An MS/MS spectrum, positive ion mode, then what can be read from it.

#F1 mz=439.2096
strong (>30%): 203.052 [C6H12NaO6+]
medium (5-30%): 55.055 [C4H7+] 56.966 67.055 [C5H7+] 69.070 [C5H9+] 79.055 [C6H7+] 81.070 [C6H9+] 84.081 91.055 [C7H7+] 93.070 [C7H9+] 95.050 [C6H7O+] 95.086 [C7H11+] 98.976 107.086 [C8H11+] 109.102 [C8H13+] 117.070 [C9H9+] 119.086 [C9H11+] 121.101 [C9H13+] 131.085 [C10H11+] 133.101 [C10H13+] 151.075 [C9H11O2+] 152.078 259.123 259.166 [C15H24NaO2+] 323.253 339.901 368.203 377.228
Which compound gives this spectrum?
Ion formula probably C24H32NaO6+. Estimated probability 0.61. CE 27.5.

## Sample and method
Species named by the depositors: Rostellularia procumbens
Instrument: Q Exactive
Dataset: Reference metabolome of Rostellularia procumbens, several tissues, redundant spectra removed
